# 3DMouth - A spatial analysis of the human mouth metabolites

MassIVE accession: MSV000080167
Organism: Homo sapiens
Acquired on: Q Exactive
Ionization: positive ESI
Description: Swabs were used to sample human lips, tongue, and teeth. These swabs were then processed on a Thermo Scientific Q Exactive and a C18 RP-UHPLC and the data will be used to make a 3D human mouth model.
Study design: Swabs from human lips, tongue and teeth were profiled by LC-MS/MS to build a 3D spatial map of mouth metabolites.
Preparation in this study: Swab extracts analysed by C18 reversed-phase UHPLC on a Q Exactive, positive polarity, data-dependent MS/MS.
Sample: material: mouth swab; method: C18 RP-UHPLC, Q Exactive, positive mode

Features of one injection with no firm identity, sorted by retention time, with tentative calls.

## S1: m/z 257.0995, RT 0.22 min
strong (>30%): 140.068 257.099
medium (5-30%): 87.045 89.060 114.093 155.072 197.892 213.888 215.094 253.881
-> Tentative composition C10H18NaO6+. Another ion of the same compound would help confirm this. Some main peaks are unassigned, so the spectrum may be mixed.

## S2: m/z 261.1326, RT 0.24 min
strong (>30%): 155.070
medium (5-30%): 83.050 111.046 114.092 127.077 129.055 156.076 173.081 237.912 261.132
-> Probably not a sample metabolite as such: magnesium adduct ion, MgC12H19N3O2+.

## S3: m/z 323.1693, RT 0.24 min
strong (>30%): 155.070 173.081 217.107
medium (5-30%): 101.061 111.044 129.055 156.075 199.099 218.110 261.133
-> The ion is C14H27O8+. Class: Fatty Acyls.
Peak formulas, by exact mass: 111.044: C6H7O2+ | 129.055: C6H9O3+ loss of C8H18O5 | 173.081: C8H13O4+ loss of C6H14O4

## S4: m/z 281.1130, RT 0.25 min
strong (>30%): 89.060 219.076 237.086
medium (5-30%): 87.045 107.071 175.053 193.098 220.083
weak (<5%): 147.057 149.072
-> Tentative composition C13H17N2O5+. A better scan would help confirm this.

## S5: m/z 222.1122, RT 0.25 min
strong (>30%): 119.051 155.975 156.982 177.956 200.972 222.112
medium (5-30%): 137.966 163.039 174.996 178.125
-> The ion is C12H16NO3+. A better scan would help confirm this. Some main peaks are unassigned, so the spectrum may be mixed.

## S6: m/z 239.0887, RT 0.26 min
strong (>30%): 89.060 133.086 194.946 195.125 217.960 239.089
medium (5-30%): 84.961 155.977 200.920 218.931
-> Tentative composition C10H16NaO5+. Another ion of the same compound would help confirm this.

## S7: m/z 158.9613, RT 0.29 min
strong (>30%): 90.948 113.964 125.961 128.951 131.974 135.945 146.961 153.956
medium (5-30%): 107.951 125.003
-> Likely inorganic or metal-containing ion.

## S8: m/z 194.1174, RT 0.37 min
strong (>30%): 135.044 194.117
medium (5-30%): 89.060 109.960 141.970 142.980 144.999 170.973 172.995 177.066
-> Tentative composition C11H16NO2+. A better scan would help confirm this.
Peak formulas, by exact mass: 135.044: C8H7O2+ loss of C3H9N | 194.117: C11H16NO2+ (precursor)

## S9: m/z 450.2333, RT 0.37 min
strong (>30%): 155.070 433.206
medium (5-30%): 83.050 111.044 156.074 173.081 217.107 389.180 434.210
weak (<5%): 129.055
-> Likely 1,4,7,14,17,20-hexaoxacyclohexacosane-8,13,21,26-tetrone, O=C1CCCCC(=O)OCCOCCOC(=O)CCCCC(=O)OCCOCCO1 (C20H32O10, [M+NH4]+). Class: Carboxylic acids and derivatives.
Chance of each structure for C20H32O10 [M+NH4]+: 1,4,7,14,17,20-hexaoxacyclohexacosane-8,13,21,26-tetrone, O=C1CCCCC(=O)OCCOCCOC(=O)CCCCC(=O)OCCOCCO1 (74%) | something else (26%)
Peak formulas, by exact mass: 83.050: C5H7O+ | 111.044: C6H7O2+ | 129.055: C6H9O3+ | 173.081: C8H13O4+ | 217.107: C10H17O5+ | 389.180: C18H29O9+ loss of C2H7NO | 433.206: C20H33O10+ loss of NH3

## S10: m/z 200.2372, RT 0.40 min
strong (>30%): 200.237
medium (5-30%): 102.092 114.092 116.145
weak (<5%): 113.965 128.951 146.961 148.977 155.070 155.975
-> Tentative composition C13H30N+. A better scan would help confirm this.

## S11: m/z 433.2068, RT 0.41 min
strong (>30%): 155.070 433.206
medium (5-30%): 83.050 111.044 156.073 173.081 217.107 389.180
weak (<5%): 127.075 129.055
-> [M+H]+ of C20H32O10; best candidate, uncertain: 1,4,7,14,17,20-hexaoxacyclohexacosane-8,13,21,26-tetrone, O=C1CCCCC(=O)OCCOCCOC(=O)CCCCC(=O)OCCOCCO1. Class: Carboxylic acids and derivatives.
Chance of each structure for C20H32O10 [M+H]+: 1,4,7,14,17,20-hexaoxacyclohexacosane-8,13,21,26-tetrone, O=C1CCCCC(=O)OCCOCCOC(=O)CCCCC(=O)OCCOCCO1 (67%) | something else (33%)
Peak formulas, by exact mass: 83.050: C5H7O+ | 111.044: C6H7O2+ | 127.075: C7H11O2+ | 129.055: C6H9O3+ | 173.081: C8H13O4+ | 217.107: C10H17O5+ | 433.206: C20H33O10+ (precursor)

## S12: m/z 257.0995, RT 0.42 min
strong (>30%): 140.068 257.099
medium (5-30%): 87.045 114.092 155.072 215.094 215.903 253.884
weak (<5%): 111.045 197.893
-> Tentative composition C10H18NaO6+. Another ion of the same compound would help confirm this.

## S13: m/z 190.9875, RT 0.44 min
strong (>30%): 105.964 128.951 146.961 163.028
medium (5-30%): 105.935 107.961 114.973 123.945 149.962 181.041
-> Likely inorganic or metal-containing ion.

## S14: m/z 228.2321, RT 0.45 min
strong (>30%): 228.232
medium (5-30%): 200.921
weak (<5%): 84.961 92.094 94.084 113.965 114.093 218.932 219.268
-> Likely inorganic or metal-containing ion.

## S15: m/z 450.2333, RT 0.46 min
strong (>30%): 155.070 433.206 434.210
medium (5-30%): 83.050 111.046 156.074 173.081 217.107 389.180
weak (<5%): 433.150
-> Likely 1,4,7,14,17,20-hexaoxacyclohexacosane-8,13,21,26-tetrone, O=C1CCCCC(=O)OCCOCCOC(=O)CCCCC(=O)OCCOCCO1 (C20H32O10, [M+NH4]+). Class: Carboxylic acids and derivatives.
Chance of each structure for C20H32O10 [M+NH4]+: 1,4,7,14,17,20-hexaoxacyclohexacosane-8,13,21,26-tetrone, O=C1CCCCC(=O)OCCOCCOC(=O)CCCCC(=O)OCCOCCO1 (74%) | something else (26%)
Peak formulas, by exact mass: 83.050: C5H7O+ | 173.081: C8H13O4+ | 389.180: C18H29O9+ loss of C2H7NO | 433.206: C20H33O10+ loss of NH3
